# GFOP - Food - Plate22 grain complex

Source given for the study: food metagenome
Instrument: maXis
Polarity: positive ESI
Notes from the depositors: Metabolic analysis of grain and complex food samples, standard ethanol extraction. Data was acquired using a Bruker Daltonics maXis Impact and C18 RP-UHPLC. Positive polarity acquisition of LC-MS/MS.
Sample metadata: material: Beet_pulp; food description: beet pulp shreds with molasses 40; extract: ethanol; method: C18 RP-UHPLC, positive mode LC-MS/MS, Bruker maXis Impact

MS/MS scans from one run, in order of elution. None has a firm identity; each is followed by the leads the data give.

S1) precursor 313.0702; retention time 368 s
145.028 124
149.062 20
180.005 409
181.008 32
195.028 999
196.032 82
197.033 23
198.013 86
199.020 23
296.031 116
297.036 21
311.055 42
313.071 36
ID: C17H13O6+; most likely C17H12O6 as [M+H]+. No structure assigned.
Annotated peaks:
  313.071 = C17H13O6+ precursor
  195.028 = C9H7O5+
  145.028 = C9H5O2+
Ranked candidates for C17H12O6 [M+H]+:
  COc1c2c(cc3oc(-c4ccccc4O)cc(=O)c13)OCO2 (in silico) (0.13)
  not listed (0.87)

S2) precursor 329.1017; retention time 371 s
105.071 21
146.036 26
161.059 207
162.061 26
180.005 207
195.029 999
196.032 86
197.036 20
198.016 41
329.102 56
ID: [M+H]+ of C18H16O6, probably Betagarin, COc1ccccc1C1CC(=O)c2c(cc3c(c2OC)OCO3)O1.
Annotated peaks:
  329.102 = C18H17O6+ precursor
  195.029 = C9H7O5+
  161.059 = C10H9O2+
Ranked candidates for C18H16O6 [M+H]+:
  Betagarin, COc1ccccc1C1CC(=O)c2c(cc3c(c2OC)OCO3)O1 (0.74)
  not listed (0.26)

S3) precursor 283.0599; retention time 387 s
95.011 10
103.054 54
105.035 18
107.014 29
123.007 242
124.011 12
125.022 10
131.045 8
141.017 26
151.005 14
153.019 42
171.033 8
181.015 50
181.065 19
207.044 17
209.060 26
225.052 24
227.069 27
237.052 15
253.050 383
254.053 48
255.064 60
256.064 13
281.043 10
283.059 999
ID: [M+H]+ of C16H10O5; a weak lead is Cochliophilin A, O=c1cc(-c2ccccc2)oc2cc3c(c(O)c12)OCO3 or something close to it.
Annotated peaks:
  283.059 = C16H11O5+ precursor
  253.050 = C15H9O4+ (loss of CH2O)
  209.060 = C14H9O2+ (loss of C2H2O3)
  181.065 = C13H9O+
  153.019 = C7H5O4+
  103.054 = C8H7+
Ranked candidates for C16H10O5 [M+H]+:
  Cochliophilin A, O=c1cc(-c2ccccc2)oc2cc3c(c(O)c12)OCO3 (0.23)
  not listed (0.77)

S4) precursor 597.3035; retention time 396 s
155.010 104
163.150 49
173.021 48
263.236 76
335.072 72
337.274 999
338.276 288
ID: A weak lead: LPI 18:2, C27H49O12P, [M+H]+.
Annotated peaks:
  337.274 = C21H37O3+
  263.236 = C18H31O+
  173.021 = C3H10O6P+
  155.010 = C3H8O5P+

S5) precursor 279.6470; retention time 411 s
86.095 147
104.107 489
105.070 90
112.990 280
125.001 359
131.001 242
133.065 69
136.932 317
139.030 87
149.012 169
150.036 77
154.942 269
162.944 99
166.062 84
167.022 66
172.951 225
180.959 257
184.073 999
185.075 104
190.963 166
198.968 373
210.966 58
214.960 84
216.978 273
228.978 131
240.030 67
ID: Unassigned.

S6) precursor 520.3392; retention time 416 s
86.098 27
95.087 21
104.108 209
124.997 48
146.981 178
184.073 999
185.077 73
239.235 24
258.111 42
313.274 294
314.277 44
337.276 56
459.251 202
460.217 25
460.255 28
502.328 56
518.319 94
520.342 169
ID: A weak lead: LPC 18:2, C26H50NO7P, [M+H]+.
Annotated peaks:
  520.342 = C26H51NO7P+ precursor
  502.328 = C26H49NO6P+ (loss of H2O)
  313.274 = C19H37O3+
  258.111 = C8H21NO6P+
  184.073 = C5H15NO4P+
  104.108 = C5H14NO+

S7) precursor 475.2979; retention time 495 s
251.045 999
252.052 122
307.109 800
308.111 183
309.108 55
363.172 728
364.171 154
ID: C28H44O4P+; most likely C28H43O4P as [M+H]+. No structure assigned. Likely class: Organic phosphoric acids and derivatives.
Annotated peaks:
  363.172 = C20H28O4P+
  307.109 = C16H20O4P+
Ranked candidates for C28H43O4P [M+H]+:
  bis(2,4-ditert-butylphenyl) hydrogen phosphate, CC(C)(C)c1ccc(OP(=O)(O)Oc2ccc(C(C)(C)C)cc2C(C)(C)C)c(C(C)(C)C)c1 (0.30)
  bis(2,6-ditert-butylphenyl) hydrogen phosphate, CC(C)(C)c1cccc(C(C)(C)C)c1OP(=O)(O)Oc1c(C(C)(C)C)cccc1C(C)(C)C (0.07)
  CC(C)(C)CC(C)(C)c1ccc(OP(=O)(O)Oc2ccc(C(C)(C)CC(C)(C)C)cc2)cc1 (0.04)
  bis(3,5-ditert-butylphenyl) hydrogen phosphate, CC(C)(C)c1cc(OP(=O)(O)Oc2cc(C(C)(C)C)cc(C(C)(C)C)c2)cc(C(C)(C)C)c1 (0.03)
  not listed (0.56)

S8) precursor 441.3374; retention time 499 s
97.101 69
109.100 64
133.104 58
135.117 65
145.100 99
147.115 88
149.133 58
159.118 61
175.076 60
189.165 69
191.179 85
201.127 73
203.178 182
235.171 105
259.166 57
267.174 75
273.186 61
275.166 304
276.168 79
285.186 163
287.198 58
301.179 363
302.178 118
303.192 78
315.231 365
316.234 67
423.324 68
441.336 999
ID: Tentative composition C29H45O3+.

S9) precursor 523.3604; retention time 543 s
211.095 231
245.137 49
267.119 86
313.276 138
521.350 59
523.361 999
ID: Tentative composition C28H52NaO7+.
Annotated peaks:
  523.361 = C28H52NaO7+ precursor
  267.119 = C12H20NaO5+
  245.137 = C10H22NaO5+
  211.095 = C9H16NaO4+

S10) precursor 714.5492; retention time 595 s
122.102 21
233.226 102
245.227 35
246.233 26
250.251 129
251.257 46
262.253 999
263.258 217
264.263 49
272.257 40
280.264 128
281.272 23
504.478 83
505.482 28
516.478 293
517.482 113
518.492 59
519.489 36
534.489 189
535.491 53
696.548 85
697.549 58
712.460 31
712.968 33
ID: A weak lead: HexCer 34:2;O3, C40H75NO9, [M+H]+.
Annotated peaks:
  534.489 = C34H64NO3+
  518.492 = C34H64NO2+
  516.478 = C34H62NO2+
  504.478 = C33H62NO2+
  280.264 = C18H34NO+
  262.253 = C18H32N+
  233.226 = C17H29+

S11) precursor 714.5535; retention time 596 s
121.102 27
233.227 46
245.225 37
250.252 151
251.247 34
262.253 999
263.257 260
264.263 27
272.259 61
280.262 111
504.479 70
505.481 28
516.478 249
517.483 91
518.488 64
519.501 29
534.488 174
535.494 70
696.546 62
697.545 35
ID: A weak lead: HexCer 34:2;O3, C40H75NO9, [M+H]+.
Annotated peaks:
  534.488 = C34H64NO3+
  516.478 = C34H62NO2+
  504.479 = C33H62NO2+
  272.259 = C16H34NO2+
  262.253 = C18H32N+
  250.252 = C17H32N+
  233.227 = C17H29+

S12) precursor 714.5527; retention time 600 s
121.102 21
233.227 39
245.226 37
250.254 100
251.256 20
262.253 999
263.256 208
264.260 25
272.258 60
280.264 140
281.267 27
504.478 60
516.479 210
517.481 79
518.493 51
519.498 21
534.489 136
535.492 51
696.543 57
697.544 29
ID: A weak lead: HexCer 34:2;O3, C40H75NO9, [M+H]+.
Annotated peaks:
  696.543 = C40H74NO8+ (loss of H2O)
  534.489 = C34H64NO3+
  518.493 = C34H64NO2+
  516.479 = C34H62NO2+
  504.478 = C33H62NO2+
  280.264 = C18H34NO+
  272.258 = C16H34NO2+
  262.253 = C18H32N+
  250.254 = C17H32N+

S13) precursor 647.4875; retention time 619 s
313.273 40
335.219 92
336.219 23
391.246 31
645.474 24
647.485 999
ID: C37H68NaO7+; most likely C37H68O7 as [M+Na]+. No structure assigned.
Annotated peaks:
  647.485 = C37H68NaO7+ precursor
  391.246 = C21H36NaO5+
  335.219 = C18H32NaO4+
  313.273 = C19H37O3+

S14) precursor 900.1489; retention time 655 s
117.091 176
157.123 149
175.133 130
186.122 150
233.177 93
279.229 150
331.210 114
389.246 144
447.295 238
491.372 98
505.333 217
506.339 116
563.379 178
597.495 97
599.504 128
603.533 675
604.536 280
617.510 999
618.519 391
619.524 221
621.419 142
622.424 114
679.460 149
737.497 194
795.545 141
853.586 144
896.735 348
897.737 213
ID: By mass alone: 157.123 C9H17O2+, 117.091 C6H13O2+.

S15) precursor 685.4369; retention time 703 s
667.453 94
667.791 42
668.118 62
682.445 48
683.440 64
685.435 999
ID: Tentative composition C37H67O7P2+. This scan alone may not settle the call.

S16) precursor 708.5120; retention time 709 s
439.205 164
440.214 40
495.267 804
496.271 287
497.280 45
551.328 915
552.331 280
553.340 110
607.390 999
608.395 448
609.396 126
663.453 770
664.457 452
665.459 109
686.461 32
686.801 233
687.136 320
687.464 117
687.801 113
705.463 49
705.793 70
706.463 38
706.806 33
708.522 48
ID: Losses from the precursor: C2H7N to 663.453. Ranked ion formulas (unconfirmed): C44H71NO4P+ 0.10.

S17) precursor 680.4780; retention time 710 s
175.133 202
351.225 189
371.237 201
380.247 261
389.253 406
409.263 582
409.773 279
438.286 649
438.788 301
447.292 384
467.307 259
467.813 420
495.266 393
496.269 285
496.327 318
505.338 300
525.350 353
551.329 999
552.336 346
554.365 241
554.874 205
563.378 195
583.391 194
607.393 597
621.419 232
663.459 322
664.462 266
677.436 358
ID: Tentative composition C42H67NO4P+. This scan alone may not settle the call.

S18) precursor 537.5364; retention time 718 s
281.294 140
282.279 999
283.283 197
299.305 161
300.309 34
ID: [M+H]+ of C34H68N2O2; a weak lead is N-[2-(hexadecanoylamino)ethyl]hexadecanamide, CCCCCCCCCCCCCCCC(=O)NCCNC(=O)CCCCCCCCCCCCCCC or something close to it.
Annotated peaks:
  299.305 = C18H39N2O+
  282.279 = C18H36NO+
  281.294 = C18H37N2+
Ranked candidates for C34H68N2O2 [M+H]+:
  N-[2-(hexadecanoylamino)ethyl]hexadecanamide, CCCCCCCCCCCCCCCC(=O)NCCNC(=O)CCCCCCCCCCCCCCC (0.68)
  not listed (0.32)

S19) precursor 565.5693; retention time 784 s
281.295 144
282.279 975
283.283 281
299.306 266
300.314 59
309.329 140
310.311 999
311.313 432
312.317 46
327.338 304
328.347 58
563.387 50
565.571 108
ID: [M+H]+ of C36H72N2O2; probably N-[2-(hexadecanoylamino)ethyl]octadecanamide, CCCCCCCCCCCCCCCCCC(=O)NCCNC(=O)CCCCCCCCCCCCCCC or a near isomer. Likely class: Fatty Acyls.
Annotated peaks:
  565.571 = C36H73N2O2+ precursor
  327.338 = C20H43N2O+
  310.311 = C20H40NO+
  299.306 = C18H39N2O+
  282.279 = C18H36NO+
  281.295 = C18H37N2+
Ranked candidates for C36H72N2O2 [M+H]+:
  N-[2-(hexadecanoylamino)ethyl]octadecanamide, CCCCCCCCCCCCCCCCCC(=O)NCCNC(=O)CCCCCCCCCCCCCCC (0.73)
  not listed (0.27)

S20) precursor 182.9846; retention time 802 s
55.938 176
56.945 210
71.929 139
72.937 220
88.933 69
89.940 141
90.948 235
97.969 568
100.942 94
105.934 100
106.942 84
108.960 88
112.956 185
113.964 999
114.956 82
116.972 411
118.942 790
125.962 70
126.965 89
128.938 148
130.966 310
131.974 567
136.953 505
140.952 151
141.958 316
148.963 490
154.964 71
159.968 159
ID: Reads as inorganic or metal-containing ion.
